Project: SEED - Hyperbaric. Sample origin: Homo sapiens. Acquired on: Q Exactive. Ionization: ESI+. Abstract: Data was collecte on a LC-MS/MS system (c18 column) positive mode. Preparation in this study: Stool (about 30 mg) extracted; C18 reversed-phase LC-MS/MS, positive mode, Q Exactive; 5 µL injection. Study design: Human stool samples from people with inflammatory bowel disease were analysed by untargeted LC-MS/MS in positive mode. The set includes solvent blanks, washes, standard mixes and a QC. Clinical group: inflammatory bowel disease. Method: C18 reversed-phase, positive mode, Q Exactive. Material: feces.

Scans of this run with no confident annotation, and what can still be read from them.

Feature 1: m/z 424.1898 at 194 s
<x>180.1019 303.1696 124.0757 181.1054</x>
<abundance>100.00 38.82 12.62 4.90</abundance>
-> Tentative formulas, best first: C20H30N3O5S+ (score 0.68, explains 100%). Top candidate: [M+H]+ of C20H29N3O5S. Assuming C20H30N3O5S+: assigned ions: 303.1696 C17H23N2O3+, 180.1019 C10H14NO2+, 124.0757 C7H10NO+.

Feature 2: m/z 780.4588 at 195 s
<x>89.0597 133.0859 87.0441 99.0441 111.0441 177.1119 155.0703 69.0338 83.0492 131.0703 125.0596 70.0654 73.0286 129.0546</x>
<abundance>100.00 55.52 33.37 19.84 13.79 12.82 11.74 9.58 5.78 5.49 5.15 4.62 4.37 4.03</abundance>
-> Low-mass fragments fit 155.0703 C8H11O3+, 133.0859 C6H13O3+, 131.0703 C6H11O3+, 125.0596 C7H9O2+, 111.0441 C6H7O2+, 99.0441 C5H7O2+, 89.0597 C4H9O2+, 87.0441 C4H7O2+, 83.0492 C5H7O+, 69.0338 C4H5O+. Often a marker: 133.0859 (polyethylene glycol unit), 89.0597 (polyethylene glycol unit); isomers are possible.

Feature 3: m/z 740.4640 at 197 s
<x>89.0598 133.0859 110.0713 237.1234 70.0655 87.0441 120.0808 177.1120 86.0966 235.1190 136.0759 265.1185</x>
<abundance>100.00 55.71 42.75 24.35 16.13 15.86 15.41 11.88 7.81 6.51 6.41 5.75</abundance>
<ann>"C4H9O2+" "C6H13O3+" "" "" "" "C4H7O2+" "" "C8H17O4+" "" "" "" ""</ann>
-> [M+NH4]+ of C32H66O17; best candidate, uncertain: HO-PEG16-OH, OCCOCCOCCOCCOCCOCCOCCOCCOCCOCCOCCOCCOCCOCCOCCOCCO.
Chance of each structure for C32H66O17 [M+NH4]+: HO-PEG16-OH, OCCOCCOCCOCCOCCOCCOCCOCCOCCOCCOCCOCCOCCOCCOCCOCCO: 0.63 | not listed: 0.37

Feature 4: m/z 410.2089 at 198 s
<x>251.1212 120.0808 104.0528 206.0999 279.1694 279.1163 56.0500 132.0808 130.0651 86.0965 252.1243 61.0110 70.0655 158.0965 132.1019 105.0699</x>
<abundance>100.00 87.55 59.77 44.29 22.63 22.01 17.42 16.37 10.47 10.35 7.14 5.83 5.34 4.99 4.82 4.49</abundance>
<ann>"C13H19N2OS+" "C8H10N+" "C4H10NS+" "C12H16NS+" "C15H23N2O3+" "C14H19N2O2S+" "C3H6N+" "C9H10N+" "C9H8N+" "C5H12N+" "" "C2H5S+" "C4H8N+" "C11H12N+" "C6H14NO2+" "C8H9+"</ann>
-> C20H32N3O4S+; most likely C20H31N3O4S as [M+H]+. No structure assigned. Class: Polypeptides.
Chance of each structure for C20H31N3O4S [M+H]+: Met-Phe-Leu, CSCCC(N)C(=O)NC(Cc1ccccc1)C(=O)NC(CC(C)C)C(=O)O: 0.30 | Met-Phe-Ile, CCC(C)C(NC(=O)C(Cc1ccccc1)NC(=O)C(N)CCSC)C(=O)O: 0.06 | not listed: 0.64

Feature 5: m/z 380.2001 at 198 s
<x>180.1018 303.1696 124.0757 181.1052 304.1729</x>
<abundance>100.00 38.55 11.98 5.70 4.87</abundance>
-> Tentative formulas, best first: C19H30N3O3S+ (score 0.67, explains 100%). Top candidate: [M+H]+ of C19H29N3O3S. Assuming C19H30N3O3S+: main product ions: 303.1696 C17H23N2O3+, 180.1018 C10H14NO2+, 124.0757 C7H10NO+.

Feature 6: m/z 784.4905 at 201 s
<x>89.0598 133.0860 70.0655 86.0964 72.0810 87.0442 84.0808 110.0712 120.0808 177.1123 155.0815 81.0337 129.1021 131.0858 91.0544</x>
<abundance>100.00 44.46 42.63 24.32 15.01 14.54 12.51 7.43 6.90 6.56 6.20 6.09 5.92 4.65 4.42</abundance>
<ann>"C4H9O2+" "C6H13O3+" "" "" "" "C4H7O2+" "" "" "" "C8H17O4+" "" "C5H5O+" "" "C10H11+" "C7H7+"</ann>
-> Best ion formula, uncertain: C34H74NO18+. Class: Organooxygen compounds.

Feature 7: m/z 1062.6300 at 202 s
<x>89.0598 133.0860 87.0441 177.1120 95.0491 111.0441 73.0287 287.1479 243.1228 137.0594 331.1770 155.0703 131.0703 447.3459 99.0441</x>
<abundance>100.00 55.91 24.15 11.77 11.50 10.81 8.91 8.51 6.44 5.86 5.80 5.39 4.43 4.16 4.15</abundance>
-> Low-mass fragments fit 155.0703 C8H11O3+, 133.0860 C6H13O3+, 111.0441 C6H7O2+, 95.0491 C6H7O+, 89.0598 C4H9O2+, 87.0441 C4H7O2+, 73.0287 C3H5O2+. Often a marker: 133.0860 (polyethylene glycol unit), 89.0598 (polyethylene glycol unit); isomers are possible.

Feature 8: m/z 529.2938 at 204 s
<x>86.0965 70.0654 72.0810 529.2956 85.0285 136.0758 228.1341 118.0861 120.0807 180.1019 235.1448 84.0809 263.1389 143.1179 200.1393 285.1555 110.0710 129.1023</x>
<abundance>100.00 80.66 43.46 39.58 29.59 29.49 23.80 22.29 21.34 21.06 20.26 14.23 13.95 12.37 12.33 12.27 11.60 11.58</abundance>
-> Low-mass fragments fit 143.1179 C7H15N2O+, 136.0758 C8H10NO+, 129.1023 C6H13N2O+, 120.0807 C8H10N+, 118.0861 C5H12NO2+, 110.0710 C5H8N3+, 86.0965 C5H12N+, 85.0285 C4H5O2+, 84.0809 C5H10N+, 72.0810 C4H10N+, 70.0654 C4H8N+. Often a marker: 136.0758 (tyrosine immonium), 120.0807 (phenylalanine immonium), 86.0965 (leucine or isoleucine immonium); isomers are possible.

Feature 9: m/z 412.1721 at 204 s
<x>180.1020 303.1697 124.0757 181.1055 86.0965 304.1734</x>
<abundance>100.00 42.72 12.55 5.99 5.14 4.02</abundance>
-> Tentative formulas, best first: C18H26N3O8+ (score 0.32, explains 94%). Low-mass fragments fit 124.0757 C7H10NO+, 86.0965 C5H12N+.

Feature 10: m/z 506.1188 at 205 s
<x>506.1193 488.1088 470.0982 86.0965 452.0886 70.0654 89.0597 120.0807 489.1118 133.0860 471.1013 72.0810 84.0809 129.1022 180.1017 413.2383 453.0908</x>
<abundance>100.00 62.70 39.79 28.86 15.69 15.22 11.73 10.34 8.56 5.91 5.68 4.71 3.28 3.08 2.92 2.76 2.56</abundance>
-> Tentative formulas, best first: C25H20N3O9+ (score 0.54, explains 88%). Top candidate: [M+H]+ of C25H19N3O9. Assuming C25H20N3O9+: main product ions: 488.1088 C25H18N3O8+, 470.0982 C25H16N3O7+, 452.0886 C25H14N3O6+, 120.0807 C8H10N+, 89.0597 C4H9O2+, 84.0809 C5H10N+, 70.0654 C4H8N+. Mass differences fit H2O to 488.1088, 2 H2O to 470.0982, 3 H2O to 452.0886.

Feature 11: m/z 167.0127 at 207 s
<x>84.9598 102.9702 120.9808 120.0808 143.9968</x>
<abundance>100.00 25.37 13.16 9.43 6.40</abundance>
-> Likely calcium adduct ion: CaC5H7N2O2+.

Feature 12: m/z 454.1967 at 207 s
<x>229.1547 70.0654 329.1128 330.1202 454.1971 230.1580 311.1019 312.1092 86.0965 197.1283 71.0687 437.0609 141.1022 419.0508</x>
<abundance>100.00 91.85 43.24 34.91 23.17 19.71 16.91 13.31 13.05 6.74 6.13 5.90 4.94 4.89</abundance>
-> Tentative formulas, best first: C24H28N3O6+ (score 0.88, explains 82%). Top candidate: [M+H]+ of C24H27N3O6. Assuming C24H28N3O6+: main product ions: 329.1128 C17H17N2O5+, 311.1019 C17H15N2O4+, 229.1547 C11H21N2O3+, 197.1283 C10H17N2O2+, 141.1022 C7H13N2O+, 86.0965 C5H12N+, 70.0654 C4H8N+.

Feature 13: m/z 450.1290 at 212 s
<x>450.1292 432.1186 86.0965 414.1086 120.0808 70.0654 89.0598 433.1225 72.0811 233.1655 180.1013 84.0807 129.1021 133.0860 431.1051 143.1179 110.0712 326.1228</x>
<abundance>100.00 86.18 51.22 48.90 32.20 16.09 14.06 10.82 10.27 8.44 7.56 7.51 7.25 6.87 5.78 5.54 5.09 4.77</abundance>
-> Tentative formulas, best first: C23H20N3O7+ (score 0.78, explains 82%); C15H24N5O9S+ (score 0.12, explains 89%). Top candidate: [M+H]+ of C23H19N3O7. Assuming C23H20N3O7+: fragment formulas: 432.1186 C23H18N3O6+, 414.1086 C23H16N3O5+, 120.0808 C8H10N+, 110.0712 C5H8N3+, 89.0598 C4H9O2+, 84.0807 C5H10N+, 72.0811 C4H10N+, 70.0654 C4H8N+. Mass differences fit H2O to 432.1186, 2 H2O to 414.1086.

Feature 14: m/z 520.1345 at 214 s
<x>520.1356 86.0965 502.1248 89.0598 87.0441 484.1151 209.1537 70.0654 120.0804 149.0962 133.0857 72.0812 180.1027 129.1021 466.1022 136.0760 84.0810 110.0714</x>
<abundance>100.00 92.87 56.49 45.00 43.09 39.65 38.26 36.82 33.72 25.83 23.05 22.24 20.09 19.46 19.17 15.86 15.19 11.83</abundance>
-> Tentative formulas, best first: C26H22N3O9+ (score 0.53, explains 98%). Top candidate: [M+H]+ of C26H21N3O9. Assuming C26H22N3O9+: assigned ions: 502.1248 C26H20N3O8+, 484.1151 C26H18N3O7+, 466.1022 C26H16N3O6+, 180.1027 C10H14NO2+, 149.0962 C10H13O+, 136.0760 C8H10NO+, 120.0804 C8H10N+, 110.0714 C5H8N3+, 89.0598 C4H9O2+, 87.0441 C4H7O2+, 84.0810 C5H10N+, 72.0812 C4H10N+, 70.0654 C4H8N+. Mass differences fit H2O to 502.1248, 2 H2O to 484.1151, 3 H2O to 466.1022.

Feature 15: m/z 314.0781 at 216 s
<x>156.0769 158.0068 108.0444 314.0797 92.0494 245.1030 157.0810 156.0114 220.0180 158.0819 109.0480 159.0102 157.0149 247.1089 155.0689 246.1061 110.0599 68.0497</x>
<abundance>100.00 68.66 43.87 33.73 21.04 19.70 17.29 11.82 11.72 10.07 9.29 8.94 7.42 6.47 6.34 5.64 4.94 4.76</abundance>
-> Low-mass fragments fit 158.0819 C7H12NO3+, 156.0769 C6H10N3O2+, 108.0444 C6H6NO+, 92.0494 C6H6N+.

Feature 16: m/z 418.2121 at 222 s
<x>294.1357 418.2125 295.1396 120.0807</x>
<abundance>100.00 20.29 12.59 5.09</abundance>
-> Low-mass fragments fit 120.0807 C8H10N+.

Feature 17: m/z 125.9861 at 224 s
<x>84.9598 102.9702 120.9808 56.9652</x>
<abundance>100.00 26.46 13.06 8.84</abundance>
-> Likely calcium adduct ion: CaC3H4NO2+.

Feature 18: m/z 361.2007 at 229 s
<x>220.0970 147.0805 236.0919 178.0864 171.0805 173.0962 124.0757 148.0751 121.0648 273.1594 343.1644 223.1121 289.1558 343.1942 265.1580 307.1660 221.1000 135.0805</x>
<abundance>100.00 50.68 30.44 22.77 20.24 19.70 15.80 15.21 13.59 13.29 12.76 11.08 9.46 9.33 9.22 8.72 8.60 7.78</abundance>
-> Composition C21H29O5+; not identified further. Much of the strong signal is not assigned to this ion.

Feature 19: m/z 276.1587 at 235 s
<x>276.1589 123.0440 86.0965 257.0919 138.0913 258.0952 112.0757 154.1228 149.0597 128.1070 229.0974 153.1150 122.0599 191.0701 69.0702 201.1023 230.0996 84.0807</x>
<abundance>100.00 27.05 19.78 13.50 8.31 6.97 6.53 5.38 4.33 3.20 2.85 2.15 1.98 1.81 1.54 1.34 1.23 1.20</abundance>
<ann>"C16H22NO3+ precursor" "C7H7O2+" "C5H12N+" "" "C8H12NO+" "" "C6H10NO+" "C9H16NO+" "C9H9O2+" "C7H14NO+" "" "" "C7H8NO+" "C11H11O3+ loss of C5H11N" "C5H9+" "" "" "C5H10N+"</ann>
-> C16H22NO3+; most likely C16H21NO3 as [M+H]+. No structure assigned.
Chance of each structure for C16H21NO3 [M+H]+: O=C(C=CCCc1ccc(O)c(O)c1)N1CCCCC1 (in silico): 0.15 | not listed: 0.85

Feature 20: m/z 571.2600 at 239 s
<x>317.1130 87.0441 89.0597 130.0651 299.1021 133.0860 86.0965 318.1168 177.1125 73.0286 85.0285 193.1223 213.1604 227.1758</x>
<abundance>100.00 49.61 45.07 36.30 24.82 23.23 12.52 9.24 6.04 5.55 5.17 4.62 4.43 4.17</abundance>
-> Low-mass fragments fit 133.0860 C6H13O3+, 130.0651 C9H8N+, 89.0597 C4H9O2+, 87.0441 C4H7O2+, 86.0965 C5H12N+, 85.0285 C4H5O2+, 73.0286 C3H5O2+. Often a marker: 133.0860 (polyethylene glycol unit), 130.0651 (indole methylene), 89.0597 (polyethylene glycol unit); isomers are possible.

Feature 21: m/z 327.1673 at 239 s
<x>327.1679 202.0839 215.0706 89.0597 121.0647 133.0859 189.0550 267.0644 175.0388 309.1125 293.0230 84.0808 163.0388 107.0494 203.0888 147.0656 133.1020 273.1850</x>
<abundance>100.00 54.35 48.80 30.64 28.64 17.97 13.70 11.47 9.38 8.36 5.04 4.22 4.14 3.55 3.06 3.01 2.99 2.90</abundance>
<ann>"C17H24N2NaO3+ precursor" "C10H13NNaO2+" "C13H11O3+" "" "C8H9O+" "" "C11H9O3+" "" "C10H7O3+" "" "" "C5H10N+" "C9H7O3+" "C7H7O+" "" "" "C10H13+" ""</ann>
-> Best ion formula, uncertain: C17H24N2NaO3+. This scan alone may not settle the call.

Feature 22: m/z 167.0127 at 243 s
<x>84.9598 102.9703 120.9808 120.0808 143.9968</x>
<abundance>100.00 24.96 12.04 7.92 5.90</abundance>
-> Reads as inorganic or metal-containing ion.

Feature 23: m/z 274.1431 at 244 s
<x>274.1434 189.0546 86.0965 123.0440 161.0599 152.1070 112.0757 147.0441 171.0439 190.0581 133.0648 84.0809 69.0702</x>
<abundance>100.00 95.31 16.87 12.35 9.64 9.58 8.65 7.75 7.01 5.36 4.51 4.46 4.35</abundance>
<ann>"C16H20NO3+ precursor" "C11H9O3+ loss of C5H11N" "C5H12N+" "C7H7O2+" "C10H9O2+" "C9H14NO+" "C6H10NO+" "C9H7O2+" "C11H7O2+" "" "C9H9O+" "C5H10N+" "C5H9+"</ann>
-> [M+H]+ of C16H19NO3; best candidate, uncertain: O=C(C=CC=Cc1ccc(O)c(O)c1)N1CCCCC1. Class: Piperidines.
Chance of each structure for C16H19NO3 [M+H]+: O=C(C=CC=Cc1ccc(O)c(O)c1)N1CCCCC1: 0.66 | not listed: 0.34

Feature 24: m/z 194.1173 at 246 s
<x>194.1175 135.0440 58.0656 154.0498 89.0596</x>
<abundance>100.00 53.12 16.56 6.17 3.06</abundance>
<ann>"C11H16NO2+ precursor" "C8H7O2+ loss of C3H9N" "C3H8N+" "" ""</ann>
-> [M]+ of C11H16NO2; best candidate, uncertain: (4-carboxyphenyl)methyl-trimethylazanium, C[N+](C)(C)Cc1ccc(C(=O)O)cc1.
Chance of each structure for C11H16NO2 [M]+: (4-carboxyphenyl)methyl-trimethylazanium, C[N+](C)(C)Cc1ccc(C(=O)O)cc1: 0.57 | (3-carboxyphenyl)methyl-trimethylazanium, C[N+](C)(C)Cc1cccc(C(=O)O)c1: 0.06 | not listed: 0.37

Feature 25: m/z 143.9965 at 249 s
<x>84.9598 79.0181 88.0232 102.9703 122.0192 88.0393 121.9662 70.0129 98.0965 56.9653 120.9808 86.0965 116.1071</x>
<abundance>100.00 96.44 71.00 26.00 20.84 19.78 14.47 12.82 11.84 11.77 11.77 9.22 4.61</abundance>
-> Low-mass fragments fit 79.0181 C5H3O+.
